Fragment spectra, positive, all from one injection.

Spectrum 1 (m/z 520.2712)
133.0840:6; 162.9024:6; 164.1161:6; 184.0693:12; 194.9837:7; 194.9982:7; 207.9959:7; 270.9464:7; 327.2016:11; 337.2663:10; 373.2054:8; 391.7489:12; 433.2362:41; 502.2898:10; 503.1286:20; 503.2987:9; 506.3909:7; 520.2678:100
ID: Best ion formula, uncertain: C22H44NNaO9P+. This ion alone may not settle the call. Retention 869 s.

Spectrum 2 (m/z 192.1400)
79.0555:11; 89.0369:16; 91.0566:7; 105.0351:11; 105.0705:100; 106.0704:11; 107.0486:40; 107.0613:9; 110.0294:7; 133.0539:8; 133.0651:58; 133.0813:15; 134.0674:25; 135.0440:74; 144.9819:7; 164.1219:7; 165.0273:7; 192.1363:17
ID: Fragment formulas: 133.0651 C9H9O+, 105.0705 C8H9+. Best ion formula, uncertain: C12H18NO+. Estimated probability 0.88. Retention 909 s.

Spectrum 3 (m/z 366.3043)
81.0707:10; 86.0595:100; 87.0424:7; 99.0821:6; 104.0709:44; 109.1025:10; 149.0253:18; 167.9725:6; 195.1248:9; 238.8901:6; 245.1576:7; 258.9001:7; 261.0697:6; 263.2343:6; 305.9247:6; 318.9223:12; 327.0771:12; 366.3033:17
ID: Assigned ions: 109.1025 C8H13+, 104.0709 C4H10NO2+, 86.0595 C4H8NO+, 81.0707 C6H9+. Probably FA 18:2 amide of gamma-aminobutyric acid, C22H39NO3, as [M+H]+. Estimated probability 0.75. Retention 877 s.

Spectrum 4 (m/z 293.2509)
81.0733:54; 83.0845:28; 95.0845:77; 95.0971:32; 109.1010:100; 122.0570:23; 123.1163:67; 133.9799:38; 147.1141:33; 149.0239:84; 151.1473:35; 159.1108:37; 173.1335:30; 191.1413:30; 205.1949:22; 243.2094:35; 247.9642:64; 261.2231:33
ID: Composition C19H33O2+; not identified further. Some main peaks are unassigned, so the spectrum may be mixed. Retention 888 s.

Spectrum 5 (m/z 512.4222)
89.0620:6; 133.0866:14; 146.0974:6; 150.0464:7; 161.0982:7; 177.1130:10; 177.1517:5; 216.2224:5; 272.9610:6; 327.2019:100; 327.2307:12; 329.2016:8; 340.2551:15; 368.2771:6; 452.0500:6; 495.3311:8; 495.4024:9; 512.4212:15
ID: Peaks explained: 327.2019 C14H31O8+, 177.1130 C8H17O4+, 133.0866 C6H13O3+. Ion C26H58NO8+, likely [M+NH4]+ of C26H54O8; structure open. Estimated probability 0.75. Retention 888 s.
Possible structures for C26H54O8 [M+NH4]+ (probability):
- Dodecylheptaglycol, CCCCCCCCCCCCOCCOCCOCCOCCOCCOCCOCCO, p=38%
- none of these, p=62%

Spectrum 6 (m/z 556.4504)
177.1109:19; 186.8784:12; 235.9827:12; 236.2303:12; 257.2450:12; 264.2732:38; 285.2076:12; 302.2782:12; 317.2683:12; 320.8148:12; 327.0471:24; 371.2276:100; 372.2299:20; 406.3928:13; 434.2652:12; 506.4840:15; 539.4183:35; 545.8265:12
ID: Peaks explained: 539.4183 C28H59O9+, 371.2276 C16H35O9+, 285.2076 C16H29O4+, 257.2450 C16H33O2+, 177.1109 C8H17O4+. Ion C28H62NO9+, likely [M+NH4]+ of C28H58O9; structure open. Retention 889 s.

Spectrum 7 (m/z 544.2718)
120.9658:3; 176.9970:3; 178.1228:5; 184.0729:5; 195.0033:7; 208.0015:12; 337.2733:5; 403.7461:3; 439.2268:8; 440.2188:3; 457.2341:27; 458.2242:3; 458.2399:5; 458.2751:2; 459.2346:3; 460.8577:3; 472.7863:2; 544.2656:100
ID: A weak lead: LPS 18:2, C24H44NO9P, [M+Na]+. This ion alone may not settle the call. Estimated probability 0.64. Retention 837 s.

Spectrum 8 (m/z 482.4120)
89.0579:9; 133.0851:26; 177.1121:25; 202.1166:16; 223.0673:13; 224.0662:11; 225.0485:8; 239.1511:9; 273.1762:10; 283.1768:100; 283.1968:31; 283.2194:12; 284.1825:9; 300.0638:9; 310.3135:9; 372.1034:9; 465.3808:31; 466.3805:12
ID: Best ion formula, uncertain: C25H56NO7+. The call may need more than this one scan. Estimated probability 0.52. Retention 905 s.
Possible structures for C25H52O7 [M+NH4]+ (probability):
- CCCCCCCCCCCCCOCCOCCOCCOCCOCCOCCO, p=11%
- CCCCCCCCCCCC(C)OCCOCCOCCOCCOCCOCCO (in silico), p=4%
- none of these, p=85%

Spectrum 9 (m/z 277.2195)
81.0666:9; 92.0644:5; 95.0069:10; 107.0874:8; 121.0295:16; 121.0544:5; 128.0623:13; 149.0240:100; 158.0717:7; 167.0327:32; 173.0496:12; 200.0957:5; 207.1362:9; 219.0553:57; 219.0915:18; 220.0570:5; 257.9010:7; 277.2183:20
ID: Assigned ions: 207.1362 C13H19O2+, 121.0295 C7H5O2+. Best ion formula, uncertain: C18H29O2+. Some main peaks are unassigned, so the spectrum may be mixed. Retention 899 s.

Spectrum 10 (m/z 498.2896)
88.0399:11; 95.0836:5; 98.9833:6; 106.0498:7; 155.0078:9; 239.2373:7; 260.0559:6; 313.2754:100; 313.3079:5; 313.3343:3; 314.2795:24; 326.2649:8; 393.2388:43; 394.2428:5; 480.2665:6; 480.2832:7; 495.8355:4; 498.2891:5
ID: A weak lead: LPS 16:0, C22H44NO9P, [M+H]+. This scan alone may not settle the call. Estimated probability 0.53. Retention 865 s.

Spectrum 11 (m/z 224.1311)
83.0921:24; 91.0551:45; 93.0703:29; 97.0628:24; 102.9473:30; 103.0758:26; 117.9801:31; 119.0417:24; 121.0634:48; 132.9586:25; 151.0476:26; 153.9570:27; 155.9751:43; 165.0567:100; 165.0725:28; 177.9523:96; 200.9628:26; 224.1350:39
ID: Best ion formula, uncertain: C12H18NO3+. This scan alone may not settle the call. Some main peaks are unassigned, so the spectrum may be mixed. Retention 891 s.

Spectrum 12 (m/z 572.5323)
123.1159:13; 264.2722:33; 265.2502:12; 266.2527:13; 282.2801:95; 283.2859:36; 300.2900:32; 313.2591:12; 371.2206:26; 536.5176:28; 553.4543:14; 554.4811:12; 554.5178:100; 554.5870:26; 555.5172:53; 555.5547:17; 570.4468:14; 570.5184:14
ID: Main product ions: 554.5178 C34H68NO4+, 300.2900 C18H38NO2+, 282.2801 C18H36NO+. A weak lead: Cer 34:0;O4, C34H69NO5, [M+H]+. Estimated probability 0.56. Retention 918 s.

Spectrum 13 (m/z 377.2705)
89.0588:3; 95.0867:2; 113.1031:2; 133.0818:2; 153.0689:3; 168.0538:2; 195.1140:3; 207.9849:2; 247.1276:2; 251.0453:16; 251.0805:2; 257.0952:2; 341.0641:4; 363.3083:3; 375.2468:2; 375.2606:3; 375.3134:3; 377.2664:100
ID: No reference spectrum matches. No formula scored well. Low-mass fragments fit 95.0867 C7H11+, 89.0588 C4H9O2+. Possible markers: 89.0588 (polyethylene glycol unit). Retention 899 s.

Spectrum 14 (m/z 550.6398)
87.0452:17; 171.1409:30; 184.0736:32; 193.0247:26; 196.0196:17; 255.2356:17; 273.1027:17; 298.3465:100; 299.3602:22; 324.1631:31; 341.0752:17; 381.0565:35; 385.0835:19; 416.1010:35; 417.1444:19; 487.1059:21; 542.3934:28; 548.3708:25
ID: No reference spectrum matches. No formula scored well. Low-mass fragments fit 87.0452 C4H7O2+. Retention 911 s.

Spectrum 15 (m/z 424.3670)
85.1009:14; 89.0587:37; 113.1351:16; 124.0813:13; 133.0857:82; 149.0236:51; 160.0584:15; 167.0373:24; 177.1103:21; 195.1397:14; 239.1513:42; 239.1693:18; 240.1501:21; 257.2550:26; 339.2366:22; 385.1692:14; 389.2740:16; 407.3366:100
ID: Fragment formulas: 407.3366 C22H47O6+, 239.1513 C10H23O6+, 195.1397 C12H19O2+, 85.1009 C6H13+. [M+NH4]+ of C22H46O6; probably Laureth-5, CCCCCCCCCCCCOCCOCCOCCOCCOCCO or a near isomer. Retention 898 s.

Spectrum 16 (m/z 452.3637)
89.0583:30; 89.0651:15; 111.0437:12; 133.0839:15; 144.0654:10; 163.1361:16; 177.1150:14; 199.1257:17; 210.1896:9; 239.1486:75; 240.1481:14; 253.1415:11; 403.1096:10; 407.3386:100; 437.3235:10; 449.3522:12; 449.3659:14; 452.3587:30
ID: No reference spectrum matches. No formula scored well. Precursor loses CH3NO to 407.3386. Low-mass fragments fit 89.0583 C4H9O2+. Possible markers: 89.0583 (polyethylene glycol unit). Retention 919 s.

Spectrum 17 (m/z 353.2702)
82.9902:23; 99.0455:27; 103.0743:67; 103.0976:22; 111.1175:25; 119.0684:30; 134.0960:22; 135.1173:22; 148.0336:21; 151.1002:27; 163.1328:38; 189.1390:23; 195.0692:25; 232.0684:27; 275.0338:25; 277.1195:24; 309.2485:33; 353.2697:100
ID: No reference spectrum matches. No formula scored well. Low-mass fragments fit 111.1175 C8H15+, 103.0976 C3H11N4+. Retention 921 s.

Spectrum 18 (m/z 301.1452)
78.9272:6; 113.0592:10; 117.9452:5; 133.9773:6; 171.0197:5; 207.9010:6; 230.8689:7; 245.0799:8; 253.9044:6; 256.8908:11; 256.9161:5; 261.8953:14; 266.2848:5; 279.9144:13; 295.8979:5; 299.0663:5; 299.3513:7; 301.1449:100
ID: Composition C16H22NaO4+; not identified further. This ion alone may not settle the call. Retention 862 s.

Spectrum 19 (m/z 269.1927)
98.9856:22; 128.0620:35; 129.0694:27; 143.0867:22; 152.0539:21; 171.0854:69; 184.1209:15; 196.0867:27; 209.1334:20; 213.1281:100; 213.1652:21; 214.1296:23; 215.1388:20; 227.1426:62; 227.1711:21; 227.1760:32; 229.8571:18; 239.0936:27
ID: Assigned ions: 227.1426 C16H19O+, 213.1281 C15H17O+. Best ion formula, uncertain: C19H25O+. Some main peaks are unassigned, so the spectrum may be mixed. Retention 882 s.

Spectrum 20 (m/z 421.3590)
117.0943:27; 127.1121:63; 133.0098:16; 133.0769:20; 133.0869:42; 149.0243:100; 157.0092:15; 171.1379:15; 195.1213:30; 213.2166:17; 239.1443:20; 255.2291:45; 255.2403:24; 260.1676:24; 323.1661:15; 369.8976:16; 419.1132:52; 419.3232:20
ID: Best ion formula, uncertain: C23H49O6+. This ion alone may not settle the call. Some main peaks are unassigned, so the spectrum may be mixed. Retention 910 s.

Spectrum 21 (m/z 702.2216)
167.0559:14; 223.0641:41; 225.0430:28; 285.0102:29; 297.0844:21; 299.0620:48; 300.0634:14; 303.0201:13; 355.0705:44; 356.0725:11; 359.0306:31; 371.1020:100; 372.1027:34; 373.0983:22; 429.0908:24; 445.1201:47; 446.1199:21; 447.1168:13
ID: Likely siloxane background ion. Estimated probability 0.95. Retention 932 s.

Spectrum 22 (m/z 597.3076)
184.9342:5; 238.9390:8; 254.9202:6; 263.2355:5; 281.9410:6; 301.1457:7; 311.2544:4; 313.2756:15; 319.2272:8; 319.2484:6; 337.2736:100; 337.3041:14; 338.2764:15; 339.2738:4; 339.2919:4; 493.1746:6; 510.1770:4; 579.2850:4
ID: Fragment formulas: 337.2736 C21H37O3+, 319.2272 C20H31O3+, 313.2756 C19H37O3+, 301.1457 C18H21O4+. A weak lead: LPI 18:2, C27H49O12P, [M+H]+. Estimated probability 0.58. Retention 868 s.

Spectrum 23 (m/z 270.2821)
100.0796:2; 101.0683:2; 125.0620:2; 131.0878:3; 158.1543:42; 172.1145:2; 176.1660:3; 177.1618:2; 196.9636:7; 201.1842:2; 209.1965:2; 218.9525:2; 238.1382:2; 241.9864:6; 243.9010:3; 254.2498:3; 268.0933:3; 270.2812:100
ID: Peaks explained: 254.2498 C16H32NO+, 158.1543 C9H20NO+. Best ion formula, uncertain: C17H36NO+. Estimated probability 0.70. Retention 924 s.

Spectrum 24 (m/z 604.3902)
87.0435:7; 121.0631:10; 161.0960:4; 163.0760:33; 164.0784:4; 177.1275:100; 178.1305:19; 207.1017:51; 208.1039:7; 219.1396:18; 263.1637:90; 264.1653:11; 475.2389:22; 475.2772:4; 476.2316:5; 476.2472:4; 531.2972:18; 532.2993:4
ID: Peaks explained: 263.1637 C16H23O3+, 177.1275 C12H17O+. [M+NH4]+ of C34H50O8, probably Cc1cc(CCC(=O)OCCOCCOCCOC(=O)CCc2cc(C)c(O)c(C(C)(C)C)c2)cc(C(C)(C)C)c1O. Likely class: Benzene and substituted derivatives. Estimated probability 0.82. Retention 871 s.
Possible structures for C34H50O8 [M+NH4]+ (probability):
- Cc1cc(CCC(=O)OCCOCCOCCOC(=O)CCc2cc(C)c(O)c(C(C)(C)C)c2)cc(C(C)(C)C)c1O, p=82%
- none of these, p=18%

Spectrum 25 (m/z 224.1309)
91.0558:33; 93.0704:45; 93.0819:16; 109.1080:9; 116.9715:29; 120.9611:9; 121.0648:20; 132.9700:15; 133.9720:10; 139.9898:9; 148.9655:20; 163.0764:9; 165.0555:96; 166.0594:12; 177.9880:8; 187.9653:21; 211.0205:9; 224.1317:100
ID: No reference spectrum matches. Ranked ion formulas (unconfirmed): C12H18NO3+ (36% of fragment height). Precursor loses C3H9N to 165.0555. Retention 853 s.
